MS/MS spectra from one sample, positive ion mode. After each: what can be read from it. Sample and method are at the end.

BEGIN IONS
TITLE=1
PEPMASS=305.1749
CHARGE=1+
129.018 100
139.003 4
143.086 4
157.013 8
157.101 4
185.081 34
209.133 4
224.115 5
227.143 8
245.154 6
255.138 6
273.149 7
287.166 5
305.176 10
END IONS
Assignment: Ion formula C18H25O4+; adduct and structure open. A better scan would help confirm this. (p = 0.96). RT 544 s.
Peak assignments: 129.018: C5H5O4+; 143.086: C11H11+; 157.101: C12H13+; 185.081: C9H13O4+; 209.133: C16H17+ (C2H8O4 lost); 227.143: C16H19O+ (C2H6O3 lost); 245.154: C16H21O2+ (C2H4O2 lost); 255.138: C17H19O2+ (CH6O2 lost); 273.149: C17H21O3+ (CH4O lost); 287.166: C18H23O3+ (H2O lost); 305.176: C18H25O4+ precursor

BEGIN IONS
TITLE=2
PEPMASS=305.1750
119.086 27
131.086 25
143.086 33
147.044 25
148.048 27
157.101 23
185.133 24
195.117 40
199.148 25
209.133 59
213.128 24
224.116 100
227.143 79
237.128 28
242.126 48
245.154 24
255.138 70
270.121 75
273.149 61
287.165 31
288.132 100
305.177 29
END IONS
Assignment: Ion formula C18H25O4+; adduct and structure open. A better scan would help confirm this. (p = 0.98). RT 461 s.
Peak assignments: 119.086: C9H11+; 131.086: C10H11+; 143.086: C11H11+; 147.044: C9H7O2+; 157.101: C12H13+; 185.133: C14H17+; 195.117: C15H15+; 199.148: C15H19+; 209.133: C16H17+ (C2H8O4 lost); 213.128: C15H17O+ (C3H8O3 lost); 227.143: C16H19O+ (C2H6O3 lost); 237.128: C17H17O+ (CH8O3 lost); 245.154: C16H21O2+ (C2H4O2 lost); 255.138: C17H19O2+ (CH6O2 lost); 273.149: C17H21O3+ (CH4O lost); 287.165: C18H23O3+ (H2O lost); 305.177: C18H25O4+ precursor
Candidates for C18H24O4 [M+H]+, with the chance of each: C=C1CCC(C2CC(=O)OC2=O)C(=O)CCC2C1CC2(C)C: 0.07; CC1=CC(=O)C(C)(CCC(=O)O)C2C3CC4CC12CC4(C)O3: 0.03; something else: 0.90

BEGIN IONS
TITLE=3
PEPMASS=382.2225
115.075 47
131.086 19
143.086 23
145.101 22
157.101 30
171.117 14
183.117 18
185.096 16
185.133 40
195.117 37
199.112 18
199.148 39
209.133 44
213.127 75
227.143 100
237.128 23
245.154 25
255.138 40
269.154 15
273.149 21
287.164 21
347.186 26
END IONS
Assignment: Likely formula C20H28O6 ([M+NH4]+, ion C20H32NO6+). (p = 0.98). RT 481 s.
Peak assignments: 115.075: C6H11O2+; 131.086: C10H11+; 143.086: C11H11+; 145.101: C11H13+; 157.101: C12H13+; 171.117: C13H15+; 183.117: C14H15+; 185.096: C13H13O+; 185.133: C14H17+; 195.117: C15H15+; 199.112: C14H15O+; 199.148: C15H19+; 209.133: C16H17+; 237.128: C17H17O+; 245.154: C16H21O2+; 255.138: C17H19O2+; 269.154: C18H21O2+; 273.149: C17H21O3+; 287.164: C18H23O3+ (C2H9NO3 lost); 347.186: C20H27O5+ (H2O + NH3 lost)

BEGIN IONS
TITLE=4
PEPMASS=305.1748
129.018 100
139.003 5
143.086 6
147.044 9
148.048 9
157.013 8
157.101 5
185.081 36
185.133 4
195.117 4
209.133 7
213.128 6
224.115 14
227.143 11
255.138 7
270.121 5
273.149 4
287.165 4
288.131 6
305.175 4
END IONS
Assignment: Ion formula C18H25O4+; adduct and structure open. A better scan would help confirm this. (p = 0.93). RT 538 s.
Peak assignments: 129.018: C5H5O4+; 143.086: C11H11+; 147.044: C9H7O2+; 157.101: C12H13+; 185.081: C9H13O4+; 185.133: C14H17+; 195.117: C15H15+; 209.133: C16H17+ (C2H8O4 lost); 213.128: C15H17O+ (C3H8O3 lost); 227.143: C16H19O+ (C2H6O3 lost); 255.138: C17H19O2+ (CH6O2 lost); 273.149: C17H21O3+ (CH4O lost); 287.165: C18H23O3+ (H2O lost); 305.175: C18H25O4+ precursor

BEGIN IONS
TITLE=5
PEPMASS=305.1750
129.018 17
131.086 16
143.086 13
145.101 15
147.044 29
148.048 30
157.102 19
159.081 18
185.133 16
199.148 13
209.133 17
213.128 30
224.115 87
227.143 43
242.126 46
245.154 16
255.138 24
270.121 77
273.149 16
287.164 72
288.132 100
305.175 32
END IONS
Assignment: Ion formula C18H25O4+; adduct and structure open. A better scan would help confirm this. (p = 0.98). RT 467 s.
Peak assignments: 129.018: C5H5O4+; 131.086: C10H11+; 143.086: C11H11+; 145.101: C11H13+; 147.044: C9H7O2+; 157.102: C12H13+; 159.081: C11H11O+; 185.133: C14H17+; 199.148: C15H19+; 209.133: C16H17+ (C2H8O4 lost); 213.128: C15H17O+ (C3H8O3 lost); 227.143: C16H19O+ (C2H6O3 lost); 245.154: C16H21O2+ (C2H4O2 lost); 255.138: C17H19O2+ (CH6O2 lost); 273.149: C17H21O3+ (CH4O lost); 287.164: C18H23O3+ (H2O lost); 305.175: C18H25O4+ precursor
Candidates for C18H24O4 [M+H]+, with the chance of each: C=C1CCC(C2CC(=O)OC2=O)C(=O)CCC2C1CC2(C)C: 0.07; CC1=CC(=O)C(C)(CCC(=O)O)C2C3CC4CC12CC4(C)O3: 0.03; something else: 0.90

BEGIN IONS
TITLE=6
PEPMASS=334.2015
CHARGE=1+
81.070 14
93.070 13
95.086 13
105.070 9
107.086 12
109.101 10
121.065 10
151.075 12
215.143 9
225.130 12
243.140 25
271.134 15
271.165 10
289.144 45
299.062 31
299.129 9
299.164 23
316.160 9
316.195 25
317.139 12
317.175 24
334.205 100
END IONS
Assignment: Losses from the precursor: NH3 to 317.175, H2O + NH3 to 299.164, C2H7N to 289.144. By mass alone: 121.065 C8H9O+, 109.101 C8H13+, 107.086 C8H11+, 105.070 C8H9+, 95.086 C7H11+, 93.070 C7H9+, 81.070 C6H9+. RT 469 s.

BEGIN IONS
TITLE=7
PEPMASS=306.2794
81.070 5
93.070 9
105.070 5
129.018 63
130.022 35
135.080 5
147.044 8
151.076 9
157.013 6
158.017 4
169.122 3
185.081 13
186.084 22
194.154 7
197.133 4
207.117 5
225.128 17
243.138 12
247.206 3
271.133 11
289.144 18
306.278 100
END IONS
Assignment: Ion formula C20H36NO+; adduct and structure open. A better scan would help confirm this. RT 530 s.

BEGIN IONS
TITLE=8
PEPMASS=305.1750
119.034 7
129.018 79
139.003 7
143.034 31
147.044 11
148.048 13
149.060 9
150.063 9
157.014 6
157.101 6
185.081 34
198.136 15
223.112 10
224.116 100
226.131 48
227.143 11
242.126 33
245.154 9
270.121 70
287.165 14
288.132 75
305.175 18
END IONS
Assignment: Ion formula C18H25O4+; adduct and structure open. A better scan would help confirm this. Much of the strong signal is not assigned to this ion. RT 449 s.

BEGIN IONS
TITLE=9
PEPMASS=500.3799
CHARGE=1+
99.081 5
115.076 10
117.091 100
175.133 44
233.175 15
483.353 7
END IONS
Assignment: Likely PPG (8), CC(O)COC(C)COC(C)COC(C)COC(C)COC(C)COC(C)COC(C)CO (C24H50O9, [M+NH4]+). (p = 0.74). RT 471 s.
Peak assignments: 99.081: C6H11O+; 115.076: C6H11O2+; 117.091: C6H13O2+; 175.133: C9H19O3+; 233.175: C12H25O4+; 483.353: C24H51O9+ (NH3 lost)
Candidates for C24H50O9 [M+NH4]+, with the chance of each: PPG (8), CC(O)COC(C)COC(C)COC(C)COC(C)COC(C)COC(C)COC(C)CO: 0.74; OCCCOCCCOCCCOCCCOCCCOCCCOCCCOCCCO: 0.05; CC(O)COC(C)COC(C)COC(C)COCC(C)OCC(C)OCC(C)OCC(C)O: 0.04; something else: 0.17

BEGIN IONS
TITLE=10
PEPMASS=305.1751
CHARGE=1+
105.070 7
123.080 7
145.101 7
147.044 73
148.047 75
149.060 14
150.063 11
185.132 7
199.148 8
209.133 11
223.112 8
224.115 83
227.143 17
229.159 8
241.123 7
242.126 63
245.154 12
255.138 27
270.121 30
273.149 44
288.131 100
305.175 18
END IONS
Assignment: Ion formula C18H25O4+; adduct and structure open. A better scan would help confirm this. Much of the strong signal is not assigned to this ion. RT 506 s.

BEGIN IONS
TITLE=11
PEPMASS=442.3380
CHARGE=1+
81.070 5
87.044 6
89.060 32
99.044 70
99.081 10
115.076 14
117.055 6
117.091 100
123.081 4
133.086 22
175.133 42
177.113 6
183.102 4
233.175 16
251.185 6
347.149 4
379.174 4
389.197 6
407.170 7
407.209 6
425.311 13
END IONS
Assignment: Tentatively PPG (7), CC(O)COC(C)COC(C)COC(C)COC(C)COC(C)COC(C)CO or a related isomer (C21H44O8, [M+NH4]+). (p = 0.57). RT 432 s.
Peak assignments: 81.070: C6H9+; 87.044: C4H7O2+; 89.060: C4H9O2+; 99.044: C5H7O2+; 99.081: C6H11O+; 115.076: C6H11O2+; 117.055: C5H9O3+; 117.091: C6H13O2+; 123.081: C8H11O+; 133.086: C6H13O3+; 175.133: C9H19O3+; 177.113: C8H17O4+; 183.102: C10H15O3+; 233.175: C12H25O4+; 251.185: C12H27O5+; 425.311: C21H45O8+ (NH3 lost)
Candidates for C21H44O8 [M+NH4]+, with the chance of each: PPG (7), CC(O)COC(C)COC(C)COC(C)COC(C)COC(C)COC(C)CO: 0.08; OCCCOCCCOCCCOCCCOCCCOCCCOCCCO: 0.03; something else: 0.89

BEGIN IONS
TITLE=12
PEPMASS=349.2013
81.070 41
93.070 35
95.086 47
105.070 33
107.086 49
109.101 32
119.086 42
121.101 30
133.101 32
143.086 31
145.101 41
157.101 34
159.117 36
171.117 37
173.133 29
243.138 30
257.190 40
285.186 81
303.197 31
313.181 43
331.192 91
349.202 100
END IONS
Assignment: Likely formula C20H28O5 ([M+H]+, ion C20H29O5+). (p = 0.89). RT 473 s.
Peak assignments: 81.070: C6H9+; 93.070: C7H9+; 95.086: C7H11+; 105.070: C8H9+; 107.086: C8H11+; 109.101: C8H13+; 119.086: C9H11+; 121.101: C9H13+; 133.101: C10H13+; 143.086: C11H11+; 145.101: C11H13+; 157.101: C12H13+; 159.117: C12H15+; 171.117: C13H15+; 173.133: C13H17+; 243.138: C16H19O2+; 257.190: C18H25O+ (C2H4O4 lost); 285.186: C19H25O2+ (CH2O2 + H2O lost); 313.181: C20H25O3+ (2 H2O lost); 349.202: C20H29O5+ precursor

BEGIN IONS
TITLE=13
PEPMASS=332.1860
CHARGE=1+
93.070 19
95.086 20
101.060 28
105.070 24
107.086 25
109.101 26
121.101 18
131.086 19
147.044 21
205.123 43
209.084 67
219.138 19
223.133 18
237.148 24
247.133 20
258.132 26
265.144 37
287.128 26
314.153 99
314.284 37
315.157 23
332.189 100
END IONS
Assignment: Ion formula C19H26NO4+; adduct and structure open. (p = 0.98). RT 506 s.
Peak assignments: 93.070: C7H9+; 95.086: C7H11+; 101.060: C5H9O2+; 105.070: C8H9+; 107.086: C8H11+; 109.101: C8H13+; 121.101: C9H13+; 131.086: C10H11+; 147.044: C9H7O2+; 205.123: C13H17O2+; 219.138: C14H19O2+; 223.133: C13H19O3+; 237.148: C14H21O3+ (C5H5NO lost); 247.133: C15H19O3+ (C4H7NO lost); 265.144: C15H21O4+ (C4H5N lost); 287.128: C17H19O4+ (C2H7N lost); 332.189: C19H26NO4+ precursor

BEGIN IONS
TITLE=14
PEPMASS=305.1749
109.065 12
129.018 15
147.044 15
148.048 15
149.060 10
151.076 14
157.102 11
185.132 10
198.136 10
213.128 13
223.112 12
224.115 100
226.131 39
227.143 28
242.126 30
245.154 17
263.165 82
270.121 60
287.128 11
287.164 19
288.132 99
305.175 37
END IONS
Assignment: Ion formula C18H25O4+; adduct and structure open. A better scan would help confirm this. Much of the strong signal is not assigned to this ion. RT 443 s.

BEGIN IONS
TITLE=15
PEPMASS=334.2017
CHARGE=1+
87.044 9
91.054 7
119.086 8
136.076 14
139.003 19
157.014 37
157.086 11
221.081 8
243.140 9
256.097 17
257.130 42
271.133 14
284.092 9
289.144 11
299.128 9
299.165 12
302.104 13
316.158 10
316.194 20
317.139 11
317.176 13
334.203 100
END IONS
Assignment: Tentative composition C19H28NO4+. (p = 0.88). RT 446 s.
Peak assignments: 87.044: C4H7O2+; 91.054: C7H7+; 119.086: C9H11+; 157.086: C8H13O3+; 221.081: C12H13O4+; 271.133: C17H19O3+ (C2H9NO lost); 289.144: C17H21O4+ (C2H7N lost); 299.165: C19H23O3+ (H2O + NH3 lost); 317.176: C19H25O4+ (NH3 lost); 334.203: C19H28NO4+ precursor

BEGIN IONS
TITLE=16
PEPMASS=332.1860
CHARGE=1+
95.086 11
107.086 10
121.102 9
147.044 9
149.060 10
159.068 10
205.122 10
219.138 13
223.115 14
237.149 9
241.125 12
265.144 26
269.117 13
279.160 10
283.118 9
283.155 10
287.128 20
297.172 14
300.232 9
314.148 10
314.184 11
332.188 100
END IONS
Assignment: Tentative composition C19H26NO4+. (p = 0.75). RT 453 s.
Peak assignments: 95.086: C7H11+; 107.086: C8H11+; 121.102: C9H13+; 147.044: C9H7O2+; 149.060: C9H9O2+; 159.068: C10H9NO+•; 205.122: C13H17O2+; 219.138: C14H19O2+; 237.149: C14H21O3+ (C5H5NO lost); 265.144: C15H21O4+ (C4H5N lost); 269.117: C17H17O3+ (C2H9NO lost); 279.160: C16H23O4+ (C3H3N lost); 287.128: C17H19O4+ (C2H7N lost); 297.172: C19H23NO2+•; 332.188: C19H26NO4+ precursor

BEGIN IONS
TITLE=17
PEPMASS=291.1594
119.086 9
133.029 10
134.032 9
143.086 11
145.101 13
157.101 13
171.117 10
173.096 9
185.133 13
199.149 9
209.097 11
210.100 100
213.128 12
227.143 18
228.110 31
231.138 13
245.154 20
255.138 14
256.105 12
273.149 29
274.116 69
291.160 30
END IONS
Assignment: Tentative composition C17H23O4+. Much of the strong signal is not assigned to this ion. RT 440 s.

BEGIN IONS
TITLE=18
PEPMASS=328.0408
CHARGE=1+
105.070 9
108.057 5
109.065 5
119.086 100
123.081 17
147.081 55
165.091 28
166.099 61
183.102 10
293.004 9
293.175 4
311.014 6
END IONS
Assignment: Formula candidates: C14H15ClNO4S+ (score 0.37, explains 89%). By mass alone: 123.081 C8H11O+, 119.086 C9H11+, 109.065 C7H9O+, 105.070 C8H9+. RT 418 s.

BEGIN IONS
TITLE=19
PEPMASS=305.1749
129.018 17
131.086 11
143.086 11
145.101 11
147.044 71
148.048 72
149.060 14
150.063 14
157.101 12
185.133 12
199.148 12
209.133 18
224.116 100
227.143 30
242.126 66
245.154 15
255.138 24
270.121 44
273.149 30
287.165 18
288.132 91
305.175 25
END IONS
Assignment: Ion formula C18H25O4+; adduct and structure open. A better scan would help confirm this. RT 513 s.

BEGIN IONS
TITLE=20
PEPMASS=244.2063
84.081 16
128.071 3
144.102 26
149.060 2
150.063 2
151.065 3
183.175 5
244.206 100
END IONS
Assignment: By mass alone: 84.081 C5H10N+. Possible markers: 84.081 (lysine or pipecolate immonium). RT 456 s.

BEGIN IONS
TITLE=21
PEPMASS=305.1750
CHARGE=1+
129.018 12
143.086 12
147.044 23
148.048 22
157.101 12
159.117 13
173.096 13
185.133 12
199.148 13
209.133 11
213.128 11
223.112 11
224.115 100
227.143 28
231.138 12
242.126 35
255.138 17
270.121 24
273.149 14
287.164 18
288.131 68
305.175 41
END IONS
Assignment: Ion formula C18H25O4+; adduct and structure open. A better scan would help confirm this. (p = 0.96). RT 488 s.
Peak assignments: 129.018: C5H5O4+; 143.086: C11H11+; 147.044: C9H7O2+; 157.101: C12H13+; 159.117: C12H15+; 173.096: C12H13O+; 185.133: C14H17+; 199.148: C15H19+; 209.133: C16H17+ (C2H8O4 lost); 213.128: C15H17O+ (C3H8O3 lost); 223.112: C16H15O+ (C2H10O3 lost); 227.143: C16H19O+ (C2H6O3 lost); 231.138: C15H19O2+ (C3H6O2 lost); 255.138: C17H19O2+ (CH6O2 lost); 273.149: C17H21O3+ (CH4O lost); 287.164: C18H23O3+ (H2O lost); 305.175: C18H25O4+ precursor

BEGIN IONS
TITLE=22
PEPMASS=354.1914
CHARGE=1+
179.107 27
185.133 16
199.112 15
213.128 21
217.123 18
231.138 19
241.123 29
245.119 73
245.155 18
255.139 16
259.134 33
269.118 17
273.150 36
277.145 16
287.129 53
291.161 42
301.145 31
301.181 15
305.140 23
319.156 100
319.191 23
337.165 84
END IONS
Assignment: Likely formula C18H24O6 ([M+NH4]+, ion C18H28NO6+). (p = 0.94). RT 427 s.
Peak assignments: 179.107: C11H15O2+; 185.133: C14H17+; 213.128: C15H17O+; 217.123: C14H17O2+; 231.138: C15H19O2+; 241.123: C16H17O2+; 245.155: C16H21O2+; 255.139: C17H19O2+ (CH9NO4 lost); 259.134: C16H19O3+ (C2H9NO3 lost); 269.118: C17H17O3+ (CH11NO3 lost); 291.161: C17H23O4+ (CH5NO2 lost); 337.165: C18H25O6+ (NH3 lost)

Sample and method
Source given for the study: environmental samples
Mass spectrometer: Q Exactive
Study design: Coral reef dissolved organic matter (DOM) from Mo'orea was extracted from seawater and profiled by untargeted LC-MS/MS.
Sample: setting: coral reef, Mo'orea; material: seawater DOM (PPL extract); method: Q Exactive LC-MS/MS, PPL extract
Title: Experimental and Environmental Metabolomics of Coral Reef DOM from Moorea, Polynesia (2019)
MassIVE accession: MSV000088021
